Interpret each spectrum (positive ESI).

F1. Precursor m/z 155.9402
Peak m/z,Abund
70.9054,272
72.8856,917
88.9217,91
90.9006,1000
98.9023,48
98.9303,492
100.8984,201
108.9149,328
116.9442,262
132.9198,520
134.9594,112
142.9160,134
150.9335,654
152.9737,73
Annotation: Reads as inorganic or metal-containing ion. Confidence 0.80. Retention time: 5 s.

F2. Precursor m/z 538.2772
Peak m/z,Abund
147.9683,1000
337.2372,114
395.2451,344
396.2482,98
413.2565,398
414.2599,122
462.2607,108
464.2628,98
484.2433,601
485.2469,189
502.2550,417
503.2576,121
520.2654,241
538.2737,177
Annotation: Neutral losses: H2O to 520.2654, 2 H2O to 502.2550, 3 H2O to 484.2433. Retention time: 216 s.

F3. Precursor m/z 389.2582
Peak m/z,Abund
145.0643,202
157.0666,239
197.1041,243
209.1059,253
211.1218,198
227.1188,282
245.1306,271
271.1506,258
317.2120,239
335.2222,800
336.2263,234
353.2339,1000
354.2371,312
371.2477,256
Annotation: Neutral losses: H2O to 371.2477, 2 H2O to 353.2339. Retention time: 237 s.

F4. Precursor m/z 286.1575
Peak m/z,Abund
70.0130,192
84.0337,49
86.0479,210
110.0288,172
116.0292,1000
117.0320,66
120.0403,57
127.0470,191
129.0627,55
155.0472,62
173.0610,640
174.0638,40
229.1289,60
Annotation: Formula candidates: C13H24N3O2S+, score 0.11. Retention time: 67 s.

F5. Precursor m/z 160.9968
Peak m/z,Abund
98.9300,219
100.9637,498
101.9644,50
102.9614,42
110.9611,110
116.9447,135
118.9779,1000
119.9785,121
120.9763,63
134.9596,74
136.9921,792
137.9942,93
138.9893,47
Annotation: Reads as inorganic or metal-containing ion. Confidence 0.80. Retention time: 12 s.

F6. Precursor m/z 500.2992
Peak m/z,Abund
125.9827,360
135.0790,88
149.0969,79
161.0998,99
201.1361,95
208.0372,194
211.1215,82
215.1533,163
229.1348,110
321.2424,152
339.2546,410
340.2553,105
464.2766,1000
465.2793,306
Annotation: Neutral losses: 2 H2O to 464.2766. Fragments with one fitting formula: 149.0969 C10H13O+. Retention time: 236 s.

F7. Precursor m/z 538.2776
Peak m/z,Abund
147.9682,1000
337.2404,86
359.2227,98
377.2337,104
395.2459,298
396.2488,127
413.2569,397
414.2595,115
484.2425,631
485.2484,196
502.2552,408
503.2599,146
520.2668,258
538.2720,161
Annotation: Formula candidates: C22H46NNaO10P+, score 0.55. The first would be C22H46NO10P as [M+Na]+. Neutral losses: H2O to 520.2668, 2 H2O to 502.2552, 3 H2O to 484.2425. Retention time: 219 s.

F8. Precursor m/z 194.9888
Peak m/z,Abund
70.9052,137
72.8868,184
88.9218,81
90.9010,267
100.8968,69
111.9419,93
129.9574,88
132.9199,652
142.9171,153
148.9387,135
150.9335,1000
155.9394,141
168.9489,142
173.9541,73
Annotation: Reads as inorganic or metal-containing ion. Confidence 0.80. Retention time: 7 s.

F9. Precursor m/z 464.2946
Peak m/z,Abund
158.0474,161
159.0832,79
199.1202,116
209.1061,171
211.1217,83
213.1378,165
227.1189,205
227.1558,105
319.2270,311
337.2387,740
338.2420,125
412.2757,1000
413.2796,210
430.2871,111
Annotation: Formula candidates: C25H42N3O3S+, score 0.09. Retention time: 230 s.

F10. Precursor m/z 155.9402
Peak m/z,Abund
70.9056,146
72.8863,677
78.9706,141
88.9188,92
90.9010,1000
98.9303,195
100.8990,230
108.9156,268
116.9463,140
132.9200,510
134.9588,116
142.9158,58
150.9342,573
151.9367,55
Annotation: Reads as inorganic or metal-containing ion. Confidence 0.80. Retention time: 7 s.

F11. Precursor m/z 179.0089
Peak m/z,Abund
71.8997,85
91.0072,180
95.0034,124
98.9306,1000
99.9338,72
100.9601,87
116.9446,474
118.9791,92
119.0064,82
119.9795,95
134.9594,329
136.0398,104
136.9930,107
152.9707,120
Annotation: Reads as inorganic or metal-containing ion. A better scan would help confirm this. Confidence 0.74. Retention time: 16 s.

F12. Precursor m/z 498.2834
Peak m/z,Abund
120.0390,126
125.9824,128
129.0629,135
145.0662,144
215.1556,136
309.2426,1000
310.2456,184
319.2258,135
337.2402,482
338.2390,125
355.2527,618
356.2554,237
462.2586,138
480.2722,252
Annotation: Neutral losses: H2O to 480.2722, 2 H2O to 462.2586. Retention time: 224 s.

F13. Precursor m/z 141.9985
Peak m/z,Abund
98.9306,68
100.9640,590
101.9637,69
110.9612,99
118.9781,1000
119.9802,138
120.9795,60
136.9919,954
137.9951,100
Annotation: Reads as inorganic or metal-containing ion. Confidence 0.80. Retention time: 13 s.

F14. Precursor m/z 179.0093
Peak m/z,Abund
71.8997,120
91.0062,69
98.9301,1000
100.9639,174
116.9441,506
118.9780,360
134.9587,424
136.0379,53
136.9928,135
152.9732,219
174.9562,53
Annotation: Reads as inorganic or metal-containing ion. Confidence 0.80. Retention time: 14 s.

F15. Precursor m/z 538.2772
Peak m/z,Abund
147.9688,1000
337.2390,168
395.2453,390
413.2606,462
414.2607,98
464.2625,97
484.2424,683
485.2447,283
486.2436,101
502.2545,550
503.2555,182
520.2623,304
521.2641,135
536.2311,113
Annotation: Neutral losses: H2O to 520.2623, 2 H2O to 502.2545, 3 H2O to 484.2424. Retention time: 221 s.

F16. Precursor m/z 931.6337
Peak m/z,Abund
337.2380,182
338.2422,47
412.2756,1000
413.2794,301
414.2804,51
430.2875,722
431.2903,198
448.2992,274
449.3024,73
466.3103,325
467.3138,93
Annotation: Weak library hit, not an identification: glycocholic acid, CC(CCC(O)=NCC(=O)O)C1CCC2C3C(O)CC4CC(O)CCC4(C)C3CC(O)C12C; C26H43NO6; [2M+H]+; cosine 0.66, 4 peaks. Retention time: 234 s.

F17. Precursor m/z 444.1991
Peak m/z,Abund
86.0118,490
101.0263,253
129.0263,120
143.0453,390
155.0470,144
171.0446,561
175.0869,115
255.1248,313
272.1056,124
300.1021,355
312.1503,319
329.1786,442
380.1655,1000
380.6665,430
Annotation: Formula candidates: C19H30N3O9+, score 0.14. Retention time: 69 s.

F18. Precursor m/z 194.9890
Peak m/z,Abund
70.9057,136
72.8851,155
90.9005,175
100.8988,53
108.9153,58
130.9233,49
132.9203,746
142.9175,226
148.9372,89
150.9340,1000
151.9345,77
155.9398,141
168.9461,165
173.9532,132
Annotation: Reads as inorganic or metal-containing ion. Confidence 0.80. Retention time: 3 s.

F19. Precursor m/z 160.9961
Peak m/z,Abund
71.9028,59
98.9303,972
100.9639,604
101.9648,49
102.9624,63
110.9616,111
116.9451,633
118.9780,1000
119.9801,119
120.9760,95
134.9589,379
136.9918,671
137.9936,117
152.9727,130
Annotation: Reads as inorganic or metal-containing ion. Confidence 0.80. Retention time: 17 s.

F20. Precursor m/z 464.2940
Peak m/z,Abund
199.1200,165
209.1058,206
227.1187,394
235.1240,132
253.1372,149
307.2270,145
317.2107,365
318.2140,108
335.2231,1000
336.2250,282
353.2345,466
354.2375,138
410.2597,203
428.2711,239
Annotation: Neutral losses: 2 H2O to 428.2711, 3 H2O to 410.2597. Retention time: 220 s.

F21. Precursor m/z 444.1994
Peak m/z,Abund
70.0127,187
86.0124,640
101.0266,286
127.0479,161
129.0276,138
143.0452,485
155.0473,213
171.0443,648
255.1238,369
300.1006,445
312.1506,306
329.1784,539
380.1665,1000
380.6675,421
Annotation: Formula candidates: C19H30N3O9+, score 0.14. Retention time: 64 s.

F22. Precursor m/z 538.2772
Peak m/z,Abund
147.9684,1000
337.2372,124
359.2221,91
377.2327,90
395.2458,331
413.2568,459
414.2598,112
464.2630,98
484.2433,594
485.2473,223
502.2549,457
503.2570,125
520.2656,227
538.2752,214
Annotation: Neutral losses: H2O to 520.2656, 2 H2O to 502.2549, 3 H2O to 484.2433. Retention time: 217 s.

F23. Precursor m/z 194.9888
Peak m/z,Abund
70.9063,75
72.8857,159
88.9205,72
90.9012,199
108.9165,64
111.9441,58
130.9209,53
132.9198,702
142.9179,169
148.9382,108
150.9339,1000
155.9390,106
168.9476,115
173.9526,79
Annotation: Reads as inorganic or metal-containing ion. Confidence 0.80. Retention time: 9 s.

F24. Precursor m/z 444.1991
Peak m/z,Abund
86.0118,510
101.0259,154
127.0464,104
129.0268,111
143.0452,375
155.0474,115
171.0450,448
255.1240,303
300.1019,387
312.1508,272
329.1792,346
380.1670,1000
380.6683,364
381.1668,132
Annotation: Formula candidates: C19H30N3O9+, score 0.13. Retention time: 66 s.

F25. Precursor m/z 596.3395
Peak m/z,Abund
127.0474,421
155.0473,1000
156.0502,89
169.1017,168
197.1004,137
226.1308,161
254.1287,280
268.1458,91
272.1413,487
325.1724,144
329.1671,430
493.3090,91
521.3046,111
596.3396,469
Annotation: Neutral losses: C2H5NO2 to 521.3046. Fragments with one fitting formula: 169.1017 C13H13+. Retention time: 163 s.

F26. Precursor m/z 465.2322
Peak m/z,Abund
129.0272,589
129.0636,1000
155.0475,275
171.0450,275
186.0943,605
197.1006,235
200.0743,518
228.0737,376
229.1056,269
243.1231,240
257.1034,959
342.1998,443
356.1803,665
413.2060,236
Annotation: No confident match or formula. Retention time: 66 s.

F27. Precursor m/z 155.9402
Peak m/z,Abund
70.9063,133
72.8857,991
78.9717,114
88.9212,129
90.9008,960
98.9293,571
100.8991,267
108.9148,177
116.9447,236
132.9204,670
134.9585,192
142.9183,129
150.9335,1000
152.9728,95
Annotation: Reads as inorganic or metal-containing ion. Confidence 0.80. Retention time: 9 s.

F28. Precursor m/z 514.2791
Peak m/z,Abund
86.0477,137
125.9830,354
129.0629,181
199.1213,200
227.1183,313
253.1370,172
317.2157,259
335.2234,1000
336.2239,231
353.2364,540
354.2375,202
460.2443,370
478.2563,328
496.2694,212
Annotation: Neutral losses: H2O to 496.2694, 2 H2O to 478.2563, 3 H2O to 460.2443. Retention time: 207 s.

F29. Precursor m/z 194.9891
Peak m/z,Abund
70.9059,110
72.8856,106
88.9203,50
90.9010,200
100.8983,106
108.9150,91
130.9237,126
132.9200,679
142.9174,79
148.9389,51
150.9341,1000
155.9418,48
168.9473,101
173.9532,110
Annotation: Reads as inorganic or metal-containing ion. Confidence 0.80. Retention time: 2 s.

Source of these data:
Acquired on: impact HD
Preparation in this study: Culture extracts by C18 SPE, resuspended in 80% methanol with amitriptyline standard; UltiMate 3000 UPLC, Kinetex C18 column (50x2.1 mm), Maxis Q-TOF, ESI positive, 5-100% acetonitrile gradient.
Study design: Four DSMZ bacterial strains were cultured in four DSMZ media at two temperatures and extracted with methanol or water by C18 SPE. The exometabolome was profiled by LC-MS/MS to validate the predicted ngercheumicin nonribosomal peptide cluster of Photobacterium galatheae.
Medium: DSMZ medium 514
Extract: methanol
Setting: growth temperature 30 C
Run type: medium control
Project: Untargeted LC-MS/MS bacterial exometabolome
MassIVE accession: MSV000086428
